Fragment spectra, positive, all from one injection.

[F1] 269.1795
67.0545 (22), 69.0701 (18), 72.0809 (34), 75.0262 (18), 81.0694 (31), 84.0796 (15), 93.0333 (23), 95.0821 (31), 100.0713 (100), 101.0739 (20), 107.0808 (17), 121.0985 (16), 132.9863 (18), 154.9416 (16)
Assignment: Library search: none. No formula scored well. By mass alone: 107.0808 C3H11N2O2+. It comes off at 14.1 min.

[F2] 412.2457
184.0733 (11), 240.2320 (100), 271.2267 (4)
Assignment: The ion is C18H39NO7P+. This scan alone may not settle the call. It comes off at 13.8 min.

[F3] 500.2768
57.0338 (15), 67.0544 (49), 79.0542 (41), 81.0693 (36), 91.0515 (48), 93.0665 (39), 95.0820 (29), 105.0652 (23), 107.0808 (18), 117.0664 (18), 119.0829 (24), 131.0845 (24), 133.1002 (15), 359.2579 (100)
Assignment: Tentative composition C23H44NNaO7P+. This scan alone may not settle the call. It comes off at 14.7 min.
Fragment ions: 133.1002 C10H13+; 131.0845 C10H11+; 81.0693 C6H9+; 79.0542 C6H7+; 67.0544 C5H7+; 57.0338 C3H5O+

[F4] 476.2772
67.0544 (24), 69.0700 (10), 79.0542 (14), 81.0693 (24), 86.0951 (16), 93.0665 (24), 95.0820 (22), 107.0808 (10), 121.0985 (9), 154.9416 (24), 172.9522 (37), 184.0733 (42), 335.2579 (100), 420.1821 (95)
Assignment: Tentative composition C23H43NO7P+. It comes off at 14.8 min.

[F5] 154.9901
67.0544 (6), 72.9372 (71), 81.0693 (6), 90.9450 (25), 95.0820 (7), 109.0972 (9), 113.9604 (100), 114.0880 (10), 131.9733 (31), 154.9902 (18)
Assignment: Reads as inorganic or metal-containing ion. It comes off at 14.6 min.

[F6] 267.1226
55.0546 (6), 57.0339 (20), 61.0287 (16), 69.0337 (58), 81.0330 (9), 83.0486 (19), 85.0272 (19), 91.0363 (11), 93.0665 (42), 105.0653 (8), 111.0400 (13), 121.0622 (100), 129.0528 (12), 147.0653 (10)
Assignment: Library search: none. No formula scored well. By mass alone: 147.0653 C7H7N4+, 105.0653 C3H9N2O2+, 83.0486 C5H7O+, 81.0330 C5H5O+. It comes off at 13.8 min.

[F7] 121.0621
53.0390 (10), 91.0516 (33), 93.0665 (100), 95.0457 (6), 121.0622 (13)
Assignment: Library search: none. No formula scored well. Precursor loses CO to 93.0665, CH2O to 91.0516. It comes off at 13.8 min.

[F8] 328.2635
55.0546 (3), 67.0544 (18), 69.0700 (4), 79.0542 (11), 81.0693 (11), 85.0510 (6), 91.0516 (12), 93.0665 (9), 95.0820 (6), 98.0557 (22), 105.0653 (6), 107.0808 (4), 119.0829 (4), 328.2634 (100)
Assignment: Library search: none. No formula scored well. By mass alone: 107.0808 C3H11N2O2+, 105.0653 C3H9N2O2+, 81.0693 C6H9+. It comes off at 14.8 min.

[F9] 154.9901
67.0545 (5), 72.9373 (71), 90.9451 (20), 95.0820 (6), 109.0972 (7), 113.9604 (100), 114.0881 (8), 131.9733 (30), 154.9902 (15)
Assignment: Reads as inorganic or metal-containing ion. It comes off at 13.8 min.

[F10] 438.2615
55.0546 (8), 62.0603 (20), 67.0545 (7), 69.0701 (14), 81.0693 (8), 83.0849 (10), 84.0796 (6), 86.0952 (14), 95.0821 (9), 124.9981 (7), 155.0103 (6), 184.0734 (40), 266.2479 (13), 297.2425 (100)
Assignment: The ion is C20H41NO7P+. This scan alone may not settle the call. It comes off at 14.5 min.

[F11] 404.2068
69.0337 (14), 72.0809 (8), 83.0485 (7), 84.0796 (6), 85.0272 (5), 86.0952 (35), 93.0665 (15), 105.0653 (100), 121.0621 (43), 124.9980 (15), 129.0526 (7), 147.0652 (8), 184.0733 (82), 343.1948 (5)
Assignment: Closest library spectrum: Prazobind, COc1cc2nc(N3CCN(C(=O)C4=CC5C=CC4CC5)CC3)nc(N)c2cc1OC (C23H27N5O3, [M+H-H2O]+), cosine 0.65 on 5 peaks; too weak to name it. No formula scored well. By mass alone: 147.0652 C7H7N4+, 105.0653 C3H9N2O2+, 83.0485 C5H7O+. It comes off at 13.9 min.

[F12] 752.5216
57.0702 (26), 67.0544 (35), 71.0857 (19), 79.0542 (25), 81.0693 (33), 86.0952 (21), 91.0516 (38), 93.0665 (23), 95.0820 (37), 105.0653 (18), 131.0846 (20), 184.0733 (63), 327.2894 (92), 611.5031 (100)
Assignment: The ion is C42H75NO8P+. It comes off at 13.8 min.

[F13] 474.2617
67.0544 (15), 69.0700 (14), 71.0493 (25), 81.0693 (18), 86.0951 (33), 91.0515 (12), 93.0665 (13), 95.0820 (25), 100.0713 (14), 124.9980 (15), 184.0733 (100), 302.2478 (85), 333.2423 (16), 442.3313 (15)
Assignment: Tentative composition C23H41NO7P+. This scan alone may not settle the call. It comes off at 14.4 min.

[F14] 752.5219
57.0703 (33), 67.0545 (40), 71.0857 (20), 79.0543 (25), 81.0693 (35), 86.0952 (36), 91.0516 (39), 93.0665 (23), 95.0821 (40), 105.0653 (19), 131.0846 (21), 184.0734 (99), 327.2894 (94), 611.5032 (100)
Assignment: The ion is C42H75NO8P+. It comes off at 14.5 min.

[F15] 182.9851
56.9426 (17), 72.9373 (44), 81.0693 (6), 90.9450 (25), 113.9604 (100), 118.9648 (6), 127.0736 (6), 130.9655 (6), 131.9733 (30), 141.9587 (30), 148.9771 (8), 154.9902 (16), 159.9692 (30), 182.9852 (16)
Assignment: Reads as inorganic or metal-containing ion. It comes off at 14.0 min.

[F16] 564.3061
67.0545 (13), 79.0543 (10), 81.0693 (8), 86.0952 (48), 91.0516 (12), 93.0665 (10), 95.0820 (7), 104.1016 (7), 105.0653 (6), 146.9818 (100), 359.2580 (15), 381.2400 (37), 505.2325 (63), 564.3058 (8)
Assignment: The ion is C28H48NNaO7P+. It comes off at 14.9 min.

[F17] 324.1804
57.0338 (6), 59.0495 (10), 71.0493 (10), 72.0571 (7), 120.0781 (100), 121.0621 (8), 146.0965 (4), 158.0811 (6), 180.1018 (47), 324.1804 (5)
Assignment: Tentative composition C17H26NO5+. This spectrum alone may not be enough to confirm it. It comes off at 14.8 min.
Fragment ions: 324.1804 C17H26NO5+ (precursor); 71.0493 C4H7O+; 59.0495 C3H7O+; 57.0338 C3H5O+

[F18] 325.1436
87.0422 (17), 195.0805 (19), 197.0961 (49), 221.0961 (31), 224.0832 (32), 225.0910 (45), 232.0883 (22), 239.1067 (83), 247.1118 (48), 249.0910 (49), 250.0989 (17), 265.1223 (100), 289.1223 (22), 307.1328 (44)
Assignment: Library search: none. No formula scored well. It comes off at 14.7 min.

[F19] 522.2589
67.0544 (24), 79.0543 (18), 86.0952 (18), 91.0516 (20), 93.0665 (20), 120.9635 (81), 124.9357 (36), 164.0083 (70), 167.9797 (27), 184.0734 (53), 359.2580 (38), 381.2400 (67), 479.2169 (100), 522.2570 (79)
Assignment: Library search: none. No formula scored well. It comes off at 14.9 min.

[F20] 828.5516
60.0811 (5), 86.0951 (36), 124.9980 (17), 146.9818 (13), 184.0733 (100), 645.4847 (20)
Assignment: Tentative composition C46H80NNaO8P+. It comes off at 14.8 min.

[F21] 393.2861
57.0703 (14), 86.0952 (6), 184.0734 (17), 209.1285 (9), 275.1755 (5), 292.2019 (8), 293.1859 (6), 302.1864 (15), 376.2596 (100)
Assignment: Tentative composition C21H37N4O3+. It comes off at 14.6 min.

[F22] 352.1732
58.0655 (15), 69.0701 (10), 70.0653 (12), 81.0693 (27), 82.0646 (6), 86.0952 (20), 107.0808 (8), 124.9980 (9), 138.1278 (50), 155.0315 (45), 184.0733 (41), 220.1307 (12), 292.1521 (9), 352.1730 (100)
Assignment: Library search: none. No formula scored well. By mass alone: 107.0808 C3H11N2O2+, 82.0646 C5H8N+, 81.0693 C6H9+. It comes off at 14.4 min.

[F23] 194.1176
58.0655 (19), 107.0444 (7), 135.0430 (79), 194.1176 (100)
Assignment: [M]+ of C11H16NO2; best candidate, uncertain: (4-carboxyphenyl)methyl-trimethylazanium, C[N+](C)(C)Cc1ccc(C(=O)O)cc1. It comes off at 14.1 min.
Fragment ions: 194.1176 C11H16NO2+ (precursor); 135.0430 C8H7O2+ (C3H9N lost); 58.0655 C3H8N+
Chance of each structure for C11H16NO2 [M]+: 0.58 (4-carboxyphenyl)methyl-trimethylazanium, C[N+](C)(C)Cc1ccc(C(=O)O)cc1; 0.06 (3-carboxyphenyl)methyl-trimethylazanium, C[N+](C)(C)Cc1cccc(C(=O)O)c1; 0.36 none of these

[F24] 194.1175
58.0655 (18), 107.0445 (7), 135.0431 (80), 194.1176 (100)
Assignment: [M]+ of C11H16NO2; best candidate, uncertain: (4-carboxyphenyl)methyl-trimethylazanium, C[N+](C)(C)Cc1ccc(C(=O)O)cc1. It comes off at 14.5 min.
Fragment ions: 194.1176 C11H16NO2+ (precursor); 135.0431 C8H7O2+ (C3H9N lost); 58.0655 C3H8N+
Chance of each structure for C11H16NO2 [M]+: 0.58 (4-carboxyphenyl)methyl-trimethylazanium, C[N+](C)(C)Cc1ccc(C(=O)O)cc1; 0.06 (3-carboxyphenyl)methyl-trimethylazanium, C[N+](C)(C)Cc1cccc(C(=O)O)c1; 0.36 none of these

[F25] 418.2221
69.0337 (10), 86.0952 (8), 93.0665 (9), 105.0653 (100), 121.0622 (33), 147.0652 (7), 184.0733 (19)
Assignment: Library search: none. No formula scored well. By mass alone: 147.0652 C7H7N4+, 105.0653 C3H9N2O2+. It comes off at 13.8 min.

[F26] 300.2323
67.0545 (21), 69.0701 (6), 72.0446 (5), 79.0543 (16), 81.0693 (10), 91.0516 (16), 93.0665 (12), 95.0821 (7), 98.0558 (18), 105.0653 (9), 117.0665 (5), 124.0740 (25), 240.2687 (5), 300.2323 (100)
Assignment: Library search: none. No formula scored well. By mass alone: 81.0693 C6H9+. It comes off at 14.4 min.

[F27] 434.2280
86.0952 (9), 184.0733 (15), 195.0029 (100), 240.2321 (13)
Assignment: Tentative composition C18H38NNaO7P+. This ion alone may not settle the call. It comes off at 14.0 min.

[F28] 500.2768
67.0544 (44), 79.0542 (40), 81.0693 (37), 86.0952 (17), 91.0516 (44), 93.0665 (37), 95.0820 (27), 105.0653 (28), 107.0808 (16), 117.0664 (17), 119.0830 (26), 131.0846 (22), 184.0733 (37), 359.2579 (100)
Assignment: The ion is C25H43NO7P+. This scan alone may not settle the call. It comes off at 13.8 min.

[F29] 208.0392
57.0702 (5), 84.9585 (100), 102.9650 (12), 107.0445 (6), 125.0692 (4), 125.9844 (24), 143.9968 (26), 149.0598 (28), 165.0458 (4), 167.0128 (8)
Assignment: Reads as inorganic or metal-containing ion. It comes off at 14.4 min.

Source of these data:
Organism: Caenorhabditis elegans
Acquired on: Q Exactive HF
Material: worm body (endo-metabolome)
Genotype: cest-33 mutant
Method: positive ion mode
Data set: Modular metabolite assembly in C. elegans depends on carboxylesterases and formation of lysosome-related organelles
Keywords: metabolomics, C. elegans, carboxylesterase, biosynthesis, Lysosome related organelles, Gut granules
